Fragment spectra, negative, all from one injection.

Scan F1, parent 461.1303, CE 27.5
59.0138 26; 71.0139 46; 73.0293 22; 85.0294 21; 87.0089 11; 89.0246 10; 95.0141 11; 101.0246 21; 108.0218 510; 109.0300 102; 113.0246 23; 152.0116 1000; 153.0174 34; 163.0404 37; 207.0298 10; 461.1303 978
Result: Tentatively CC1OC(OC2C(Oc3ccc(O)c(C(=O)O)c3)OC(CO)C(O)C2O)C(O)C(O)C1O or a related isomer (C19H26O13, [M-H]-). Estimated probability 0.52.
Peak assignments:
- 71.0139: C3H3O2-
- 108.0218: C6H4O2-•
- 109.0300: C6H5O2-
- 152.0116: C7H4O4-•
- 461.1303: precursor

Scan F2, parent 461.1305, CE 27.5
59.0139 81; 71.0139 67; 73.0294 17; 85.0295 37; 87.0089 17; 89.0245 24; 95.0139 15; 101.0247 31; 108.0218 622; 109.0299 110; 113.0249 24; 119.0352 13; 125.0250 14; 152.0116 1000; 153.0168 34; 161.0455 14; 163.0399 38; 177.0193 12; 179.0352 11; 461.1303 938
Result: Tentatively CC1OC(OC2C(Oc3ccc(O)c(C(=O)O)c3)OC(CO)C(O)C2O)C(O)C(O)C1O or a related isomer (C19H26O13, [M-H]-). Estimated probability 0.52.
Peak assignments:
- 59.0139: C2H3O2-
- 71.0139: C3H3O2-
- 108.0218: C6H4O2-•
- 109.0299: C6H5O2-
- 152.0116: C7H4O4-•
- 461.1303: precursor

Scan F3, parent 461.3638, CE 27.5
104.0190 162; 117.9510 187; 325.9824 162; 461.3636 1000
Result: Tentative composition C29H49O4-.

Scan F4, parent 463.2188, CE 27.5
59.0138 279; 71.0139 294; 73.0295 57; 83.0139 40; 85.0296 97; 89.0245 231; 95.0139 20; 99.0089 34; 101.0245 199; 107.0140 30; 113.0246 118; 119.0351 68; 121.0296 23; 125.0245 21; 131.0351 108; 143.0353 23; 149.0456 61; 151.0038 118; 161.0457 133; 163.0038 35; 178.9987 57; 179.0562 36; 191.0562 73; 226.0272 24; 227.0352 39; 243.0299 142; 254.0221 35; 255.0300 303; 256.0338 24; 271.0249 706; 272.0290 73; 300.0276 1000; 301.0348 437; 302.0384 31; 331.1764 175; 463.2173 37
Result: Neutral losses: C5H8O4 to 331.1764. Low-mass fragments fit 161.0457 C6H9O5-, 149.0456 C5H9O5-, 131.0351 C5H7O4-, 119.0351 C4H7O4-, 113.0246 C5H5O3-, 101.0245 C4H5O3-, 89.0245 C3H5O3-, 85.0296 C4H5O2-, 73.0295 C3H5O2-, 71.0139 C3H3O2-, 59.0138 C2H3O2-. Often a marker: 89.0245 (lactate); isomers are possible.

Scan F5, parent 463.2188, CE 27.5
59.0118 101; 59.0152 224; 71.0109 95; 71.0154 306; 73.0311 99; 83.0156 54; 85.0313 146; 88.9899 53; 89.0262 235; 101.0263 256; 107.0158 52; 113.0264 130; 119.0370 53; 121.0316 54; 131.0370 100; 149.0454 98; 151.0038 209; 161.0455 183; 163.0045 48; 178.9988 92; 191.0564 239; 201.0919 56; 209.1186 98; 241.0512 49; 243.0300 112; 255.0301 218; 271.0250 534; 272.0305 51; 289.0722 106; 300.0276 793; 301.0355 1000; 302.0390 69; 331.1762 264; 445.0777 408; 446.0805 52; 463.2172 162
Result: Tentative composition C21H35O11-. This spectrum alone may not be enough to confirm it. Some main peaks are unassigned, so the spectrum may be mixed.

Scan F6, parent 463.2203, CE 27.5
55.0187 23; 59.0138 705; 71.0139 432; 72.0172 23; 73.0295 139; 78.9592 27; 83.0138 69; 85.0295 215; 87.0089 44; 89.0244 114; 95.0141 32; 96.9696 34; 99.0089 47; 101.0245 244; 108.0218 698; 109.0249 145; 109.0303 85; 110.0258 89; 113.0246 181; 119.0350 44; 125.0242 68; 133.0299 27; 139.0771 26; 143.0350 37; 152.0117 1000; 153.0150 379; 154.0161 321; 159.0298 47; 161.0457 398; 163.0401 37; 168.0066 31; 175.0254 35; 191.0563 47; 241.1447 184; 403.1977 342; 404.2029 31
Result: Low-mass fragments fit 161.0457 C6H9O5-, 125.0242 C6H5O3-, 113.0246 C5H5O3-, 101.0245 C4H5O3-, 89.0244 C3H5O3-, 85.0295 C4H5O2-, 83.0138 C4H3O2-, 73.0295 C3H5O2-, 71.0139 C3H3O2-, 59.0138 C2H3O2-. Often a marker: 161.0457 (hexose fragment), 113.0246 (hexuronic acid or hexose fragment); isomers are possible. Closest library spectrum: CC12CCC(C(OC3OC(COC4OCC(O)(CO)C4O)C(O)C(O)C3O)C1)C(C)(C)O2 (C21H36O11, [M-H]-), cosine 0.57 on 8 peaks; too weak to name it. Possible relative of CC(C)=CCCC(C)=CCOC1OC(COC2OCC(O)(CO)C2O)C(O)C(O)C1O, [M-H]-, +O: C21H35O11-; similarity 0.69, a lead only.

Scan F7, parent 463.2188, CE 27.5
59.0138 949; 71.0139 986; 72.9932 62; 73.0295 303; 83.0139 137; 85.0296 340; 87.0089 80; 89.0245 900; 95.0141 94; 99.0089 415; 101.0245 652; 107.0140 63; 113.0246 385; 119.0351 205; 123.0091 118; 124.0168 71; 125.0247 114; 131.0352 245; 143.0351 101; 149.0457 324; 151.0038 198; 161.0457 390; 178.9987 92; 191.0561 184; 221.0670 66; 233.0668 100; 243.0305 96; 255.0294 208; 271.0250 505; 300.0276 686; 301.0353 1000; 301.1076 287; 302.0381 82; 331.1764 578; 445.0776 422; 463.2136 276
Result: Ion C21H35O11-, likely [M-H]- of C21H36O11; structure open. Class: Prenol lipids. Estimated probability 0.94.
Peak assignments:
- 59.0138: C2H3O2-
- 71.0139: C3H3O2-
- 72.9932: C2HO3-
- 73.0295: C3H5O2-
- 83.0139: C4H3O2-
- 85.0296: C4H5O2-
- 87.0089: C3H3O3-
- 89.0245: C3H5O3-
- 95.0141: C5H3O2-
- 99.0089: C4H3O3-
- 101.0245: C4H5O3-
- 113.0246: C5H5O3-
- 119.0351: C4H7O4-
- 125.0247: C6H5O3-
- 131.0352: C5H7O4-
- 143.0351: C6H7O4-
- 149.0457: C5H9O5-
- 161.0457: C6H9O5-
- 191.0561: C7H11O6-
- 221.0670: C8H13O7-
- 233.0668: C9H13O7-
- 243.0305: C13H7O5-
- 331.1764: C16H27O7-

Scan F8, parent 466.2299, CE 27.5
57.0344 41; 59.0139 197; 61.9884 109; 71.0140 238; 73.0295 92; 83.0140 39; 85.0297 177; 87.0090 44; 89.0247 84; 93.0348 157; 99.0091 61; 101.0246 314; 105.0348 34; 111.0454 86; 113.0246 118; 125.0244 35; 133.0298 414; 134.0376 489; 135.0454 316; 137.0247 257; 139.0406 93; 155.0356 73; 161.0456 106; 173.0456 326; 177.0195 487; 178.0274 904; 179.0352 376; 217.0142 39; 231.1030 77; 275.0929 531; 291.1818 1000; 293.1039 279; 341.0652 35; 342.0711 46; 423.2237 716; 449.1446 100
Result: Tentative composition C20H36NO11-. Estimated probability 0.67.
Peak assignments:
- 57.0344: C3H5O-
- 59.0139: C2H3O2-
- 71.0140: C3H3O2-
- 73.0295: C3H5O2-
- 85.0297: C4H5O2-
- 87.0090: C3H3O3-
- 89.0247: C3H5O3-
- 93.0348: C6H5O-
- 99.0091: C4H3O3-
- 101.0246: C4H5O3-
- 111.0454: C6H7O2-
- 113.0246: C5H5O3-
- 133.0298: C8H5O2-
- 134.0376: C8H6O2-•
- 135.0454: C8H7O2-
- 137.0247: C7H5O3-
- 139.0406: C7H7O3-
- 155.0356: C7H7O4-
- 161.0456: C6H9O5-
- 173.0456: C7H9O5-
- 177.0195: C9H5O4-
- 178.0274: C9H6O4-•
- 179.0352: C9H7O4-
- 231.1030: C14H15O3-
- 291.1818: C14H27O6-
- 423.2237: C19H35O10- loss of HNCO

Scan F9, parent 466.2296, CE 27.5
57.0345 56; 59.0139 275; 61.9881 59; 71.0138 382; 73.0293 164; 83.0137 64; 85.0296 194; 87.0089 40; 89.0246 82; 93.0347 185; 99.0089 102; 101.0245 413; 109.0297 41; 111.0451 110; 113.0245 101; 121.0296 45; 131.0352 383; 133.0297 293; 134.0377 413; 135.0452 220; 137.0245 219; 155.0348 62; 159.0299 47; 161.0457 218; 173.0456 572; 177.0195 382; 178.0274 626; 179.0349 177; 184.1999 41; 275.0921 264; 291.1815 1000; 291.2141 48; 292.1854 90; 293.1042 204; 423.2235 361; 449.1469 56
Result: Tentative composition C20H36NO11-. Estimated probability 0.67.
Peak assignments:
- 57.0345: C3H5O-
- 59.0139: C2H3O2-
- 71.0138: C3H3O2-
- 73.0293: C3H5O2-
- 83.0137: C4H3O2-
- 85.0296: C4H5O2-
- 87.0089: C3H3O3-
- 89.0246: C3H5O3-
- 93.0347: C6H5O-
- 99.0089: C4H3O3-
- 101.0245: C4H5O3-
- 109.0297: C6H5O2-
- 111.0451: C6H7O2-
- 113.0245: C5H5O3-
- 121.0296: C7H5O2-
- 131.0352: C5H7O4-
- 133.0297: C8H5O2-
- 134.0377: C8H6O2-•
- 135.0452: C8H7O2-
- 137.0245: C7H5O3-
- 155.0348: C7H7O4-
- 159.0299: C6H7O5-
- 161.0457: C6H9O5-
- 173.0456: C7H9O5-
- 177.0195: C9H5O4-
- 178.0274: C9H6O4-•
- 179.0349: C9H7O4-
- 291.1815: C14H27O6-
- 423.2235: C19H35O10- loss of HNCO

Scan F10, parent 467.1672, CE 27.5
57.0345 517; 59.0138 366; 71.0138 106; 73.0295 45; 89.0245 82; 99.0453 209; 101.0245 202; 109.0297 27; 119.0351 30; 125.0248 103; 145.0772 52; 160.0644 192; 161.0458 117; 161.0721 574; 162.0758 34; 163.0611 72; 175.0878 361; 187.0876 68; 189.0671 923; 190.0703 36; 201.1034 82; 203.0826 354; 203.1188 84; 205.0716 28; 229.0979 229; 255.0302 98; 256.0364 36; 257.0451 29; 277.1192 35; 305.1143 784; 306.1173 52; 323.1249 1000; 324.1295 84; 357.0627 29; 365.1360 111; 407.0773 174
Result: Tentative composition C21H27N2O10-. Estimated probability 0.63.
Peak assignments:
- 57.0345: C3H5O-
- 59.0138: C2H3O2-
- 71.0138: C3H3O2-
- 73.0295: C3H5O2-
- 89.0245: C3H5O3-
- 99.0453: C5H7O2-
- 101.0245: C4H5O3-
- 125.0248: C6H5O3-
- 145.0772: C9H9N2-
- 160.0644: C9H8N2O-•
- 161.0458: C6H9O5-
- 161.0721: C9H9N2O-
- 163.0611: C6H11O5-
- 175.0878: C10H11N2O-
- 187.0876: C11H11N2O-
- 189.0671: C10H9N2O2-
- 201.1034: C12H13N2O-
- 203.0826: C11H11N2O2-
- 203.1188: C12H15N2O-
- 229.0979: C13H13N2O2-
- 305.1143: C15H17N2O5-
- 323.1249: C15H19N2O6-
- 365.1360: C17H21N2O7-

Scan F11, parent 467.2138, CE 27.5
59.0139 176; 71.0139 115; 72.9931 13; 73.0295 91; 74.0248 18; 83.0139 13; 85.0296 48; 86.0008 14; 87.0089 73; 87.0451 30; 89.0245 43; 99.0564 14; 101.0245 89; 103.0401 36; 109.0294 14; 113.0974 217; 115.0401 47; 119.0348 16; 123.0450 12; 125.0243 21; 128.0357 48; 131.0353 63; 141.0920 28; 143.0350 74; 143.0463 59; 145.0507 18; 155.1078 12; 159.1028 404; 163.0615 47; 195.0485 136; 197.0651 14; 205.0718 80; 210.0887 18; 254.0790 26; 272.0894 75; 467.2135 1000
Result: Tentative composition C20H35O12-. Estimated probability 0.84.
Peak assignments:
- 59.0139: C2H3O2-
- 71.0139: C3H3O2-
- 73.0295: C3H5O2-
- 85.0296: C4H5O2-
- 87.0089: C3H3O3-
- 87.0451: C4H7O2-
- 89.0245: C3H5O3-
- 101.0245: C4H5O3-
- 103.0401: C4H7O3-
- 113.0974: C7H13O-
- 115.0401: C5H7O3-
- 125.0243: C6H5O3-
- 131.0353: C5H7O4-
- 141.0920: C8H13O2-
- 143.0350: C6H7O4-
- 159.1028: C8H15O3-
- 163.0615: C6H11O5-
- 205.0718: C8H13O6-
- 467.2135: precursor

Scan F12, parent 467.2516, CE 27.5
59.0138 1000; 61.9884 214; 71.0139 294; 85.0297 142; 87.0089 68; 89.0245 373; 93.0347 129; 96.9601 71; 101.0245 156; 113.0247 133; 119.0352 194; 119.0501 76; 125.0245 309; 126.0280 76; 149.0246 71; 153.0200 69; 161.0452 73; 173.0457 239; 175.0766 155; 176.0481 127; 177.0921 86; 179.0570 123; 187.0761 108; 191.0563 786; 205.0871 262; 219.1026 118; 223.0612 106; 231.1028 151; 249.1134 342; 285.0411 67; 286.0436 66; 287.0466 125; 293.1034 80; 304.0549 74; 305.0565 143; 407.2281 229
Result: Low-mass fragments fit 173.0457 C7H9O5-, 125.0245 C6H5O3-, 119.0501 C8H7O-, 119.0352 C4H7O4-, 113.0247 C5H5O3-, 101.0245 C4H5O3-, 93.0347 C6H5O-, 89.0245 C3H5O3-, 87.0089 C3H3O3-, 85.0297 C4H5O2-, 71.0139 C3H3O2-, 59.0138 C2H3O2-. Often a marker: 89.0245 (lactate); isomers are possible. Formula candidates: C22H35N4O7- 0.25.

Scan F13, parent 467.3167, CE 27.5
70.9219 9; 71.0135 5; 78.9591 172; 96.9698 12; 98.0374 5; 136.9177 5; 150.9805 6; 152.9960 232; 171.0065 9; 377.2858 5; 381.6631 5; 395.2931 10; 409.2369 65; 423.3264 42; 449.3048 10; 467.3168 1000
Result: Tentative composition C30H43O4-.

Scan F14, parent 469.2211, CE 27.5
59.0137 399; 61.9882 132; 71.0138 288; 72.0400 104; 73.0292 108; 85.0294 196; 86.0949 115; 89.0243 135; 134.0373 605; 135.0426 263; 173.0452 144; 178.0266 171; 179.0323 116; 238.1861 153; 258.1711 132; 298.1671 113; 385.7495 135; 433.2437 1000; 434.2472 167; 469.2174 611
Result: Low-mass fragments fit 89.0243 C3H5O3-, 85.0294 C4H5O2-, 73.0292 C3H5O2-, 71.0138 C3H3O2-, 59.0137 C2H3O2-.

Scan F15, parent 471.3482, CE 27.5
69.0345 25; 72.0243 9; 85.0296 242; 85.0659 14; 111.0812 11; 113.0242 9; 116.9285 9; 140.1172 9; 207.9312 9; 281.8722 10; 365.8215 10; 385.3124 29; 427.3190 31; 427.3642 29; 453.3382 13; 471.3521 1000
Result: Formula candidates: C30H47O4- 0.90. If C30H47O4-: fragment formulas: 453.3382 C30H45O3-, 385.3124 C26H41O2-, 111.0812 C7H11O-, 85.0659 C5H9O-, 85.0296 C4H5O2-, 69.0345 C4H5O-.

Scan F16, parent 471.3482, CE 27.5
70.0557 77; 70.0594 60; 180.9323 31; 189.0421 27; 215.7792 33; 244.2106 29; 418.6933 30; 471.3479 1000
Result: Tentative composition C30H47O4-.

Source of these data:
Study organism: Schisandra chinensis
Mass spectrometer: Q Exactive
Data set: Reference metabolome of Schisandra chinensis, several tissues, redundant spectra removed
